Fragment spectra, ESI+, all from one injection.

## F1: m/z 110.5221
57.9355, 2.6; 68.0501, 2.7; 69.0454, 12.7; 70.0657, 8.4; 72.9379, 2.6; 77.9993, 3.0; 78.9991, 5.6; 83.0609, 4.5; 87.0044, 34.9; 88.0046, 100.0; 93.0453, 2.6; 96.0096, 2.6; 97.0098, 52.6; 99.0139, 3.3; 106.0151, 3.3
Not annotated. It comes off at 525 s.

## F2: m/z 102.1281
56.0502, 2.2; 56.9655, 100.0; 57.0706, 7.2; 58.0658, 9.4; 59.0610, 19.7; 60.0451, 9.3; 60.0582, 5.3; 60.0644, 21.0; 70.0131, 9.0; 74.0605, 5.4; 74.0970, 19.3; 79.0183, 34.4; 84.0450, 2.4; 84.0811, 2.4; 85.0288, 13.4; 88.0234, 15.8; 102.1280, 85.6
Best ion formula, uncertain: C6H16N+. Some main peaks are unassigned, so the spectrum may be mixed. It comes off at 532 s.

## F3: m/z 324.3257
55.0550, 39.8 C4H7+; 57.0705, 50.5 C4H9+; 67.0547, 10.9 C5H7+; 69.0705, 55.8 C5H9+; 71.0862, 24.5 C5H11+; 79.9416, 5.4; 81.0702, 24.5 C6H9+; 83.0861, 39.5 C6H11+; 85.1015, 5.9 C6H13+; 93.0701, 14.6 C7H9+; 95.0857, 27.1 C7H11+; 97.0652, 11.2 C6H9O+; 97.1014, 41.4 C7H13+; 97.9282, 5.7; 100.0756, 7.1 C5H10NO+; 109.1012, 7.9 C8H13+; 111.0801, 6.9 C7H11O+; 111.1173, 8.4 C8H15+; 114.0910, 6.8 C6H12NO+; 121.1014, 7.1 C9H13+; 126.1546, 5.8; 135.1164, 11.3 C10H15+; 148.9633, 5.6; 149.1318, 9.6 C11H17+; 184.1673, 7.1; 289.2881, 9.7 C21H37+ (H2O + NH3 lost); 307.2988, 36.2 C21H39O+ (NH3 lost); 324.3251, 100.0 C21H42NO+ (precursor)
Probably FA 21:1 amide, C21H41NO, as [M+H]+. Confidence 0.73. It comes off at 532 s.

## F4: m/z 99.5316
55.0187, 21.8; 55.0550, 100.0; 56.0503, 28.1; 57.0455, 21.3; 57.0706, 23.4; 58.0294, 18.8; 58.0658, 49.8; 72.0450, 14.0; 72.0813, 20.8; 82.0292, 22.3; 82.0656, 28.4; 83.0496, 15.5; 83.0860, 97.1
Not annotated. It comes off at 520 s.

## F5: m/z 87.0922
59.0610, 11.1 C2H7N2+ (C2H4 lost); 70.0657, 55.8 C4H8N+ (NH3 lost); 87.0921, 100.0 C4H11N2+ (precursor)
C4H11N2+; most likely C4H10N2 as [M+H]+. No structure assigned. Confidence 0.86. It comes off at 529 s.

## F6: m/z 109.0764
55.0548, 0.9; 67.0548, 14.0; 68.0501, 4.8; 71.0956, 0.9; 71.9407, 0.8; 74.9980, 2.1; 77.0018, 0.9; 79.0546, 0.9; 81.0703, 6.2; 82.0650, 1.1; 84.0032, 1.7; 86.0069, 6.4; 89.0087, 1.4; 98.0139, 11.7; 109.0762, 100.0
The ion is C6H9N2+. It comes off at 530 s.

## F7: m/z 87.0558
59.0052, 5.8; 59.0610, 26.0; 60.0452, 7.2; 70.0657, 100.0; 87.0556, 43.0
The ion is C3H7N2O+. This scan alone may not settle the call. It comes off at 526 s.

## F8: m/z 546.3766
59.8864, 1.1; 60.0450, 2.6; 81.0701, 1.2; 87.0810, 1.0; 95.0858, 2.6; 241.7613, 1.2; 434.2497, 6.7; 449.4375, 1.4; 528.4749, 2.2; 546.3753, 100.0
By mass alone: 95.0858 C7H11+, 87.0810 C5H11O+, 81.0701 C6H9+, 60.0450 C2H6NO+. It comes off at 534 s.

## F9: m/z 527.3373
91.0546, 41.6 C7H7+; 105.0702, 17.4 C8H9+; 133.1011, 100.0 C10H13+; 147.0802, 4.4 C10H11O+; 163.1112, 3.4; 283.2620, 2.1
Best ion formula, uncertain: C32H47O6+. Confidence 0.78. It comes off at 532 s.

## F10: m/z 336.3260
55.0549, 65.2 C4H7+; 57.0706, 26.3 C4H9+; 67.0548, 60.9 C5H7+; 69.0704, 69.8 C5H9+; 71.0860, 15.7 C5H11+; 79.0546, 18.2 C6H7+; 81.0704, 98.2 C6H9+; 83.0860, 64.0 C6H11+; 91.0545, 15.3 C7H7+; 93.0702, 19.9 C7H9+; 95.0859, 97.9 C7H11+; 97.0652, 7.4 C6H9O+; 97.1015, 50.2 C7H13+; 100.0758, 7.4 C5H10NO+; 105.0702, 7.2 C8H9+; 107.0856, 15.4 C8H11+; 109.1013, 48.9 C8H13+; 114.0917, 14.4 C6H12NO+; 119.0858, 8.5 C9H11+; 121.1008, 14.8 C9H13+; 123.1168, 25.2 C9H15+; 133.1013, 7.4 C10H13+; 135.1166, 17.6 C10H15+; 137.1320, 9.1 C10H17+; 147.1163, 6.8 C11H15+; 301.2892, 29.0 C22H37+ (H2O + NH3 lost); 319.2993, 100.0 C22H39O+ (NH3 lost); 336.3255, 63.0 C22H42NO+ (precursor)
Tentatively the lipid FA 22:2 amide (C22H41NO, [M+H]+). Confidence 0.53. It comes off at 519 s.

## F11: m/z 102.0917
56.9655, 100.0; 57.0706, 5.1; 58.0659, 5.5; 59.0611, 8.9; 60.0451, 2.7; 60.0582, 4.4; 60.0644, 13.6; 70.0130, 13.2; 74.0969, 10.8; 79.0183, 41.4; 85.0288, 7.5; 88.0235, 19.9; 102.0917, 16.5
The ion is C5H12NO+. May be an in-source fragment. Some main peaks are unassigned, so the spectrum may be mixed. It comes off at 523 s.

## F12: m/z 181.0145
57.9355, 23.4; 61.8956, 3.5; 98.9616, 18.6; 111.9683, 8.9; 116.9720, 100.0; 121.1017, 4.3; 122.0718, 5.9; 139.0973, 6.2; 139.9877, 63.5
Reads as inorganic or metal-containing ion. Confidence 0.80. It comes off at 525 s.

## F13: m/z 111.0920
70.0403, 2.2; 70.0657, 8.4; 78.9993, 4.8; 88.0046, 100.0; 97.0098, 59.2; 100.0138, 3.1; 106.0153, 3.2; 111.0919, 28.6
The ion is C6H11N2+. This scan alone may not settle the call. Some main peaks are unassigned, so the spectrum may be mixed. It comes off at 529 s.

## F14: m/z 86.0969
58.0658, 12.3 C3H8N+ (C2H4 lost); 69.0341, 12.7; 69.0705, 16.2 C5H9+ (NH3 lost); 86.0968, 100.0 C5H12N+ (precursor)
C5H12N+; most likely C5H11N as [M+H]+. No structure assigned. Confidence 0.90. It comes off at 520 s.
Candidates for C5H11N [M+H]+, with the chance of each: Piperidine, C1CCNCC1: 20%; 3-methylbutan-1-imine, CC(C)CC=N: 10%; 2-methylbutan-1-imine, CCC(C)C=N: 4%; not listed: 66%

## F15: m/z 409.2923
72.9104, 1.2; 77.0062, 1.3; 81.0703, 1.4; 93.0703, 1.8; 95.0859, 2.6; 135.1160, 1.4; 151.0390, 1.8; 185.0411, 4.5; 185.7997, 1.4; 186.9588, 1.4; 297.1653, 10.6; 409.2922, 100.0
By mass alone: 95.0859 C7H11+, 93.0703 C7H9+, 81.0703 C6H9+. It comes off at 528 s.

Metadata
Instrument: Q Exactive Plus
Study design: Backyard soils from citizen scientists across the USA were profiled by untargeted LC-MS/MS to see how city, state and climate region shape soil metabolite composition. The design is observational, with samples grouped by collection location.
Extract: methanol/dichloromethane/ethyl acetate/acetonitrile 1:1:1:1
Setting: city: Byron
State: IL
Method: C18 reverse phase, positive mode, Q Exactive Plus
Material: backyard soil
Title: Universtiy of Oklahoma USA soils 2019
Keywords: soil, citizen science
Repository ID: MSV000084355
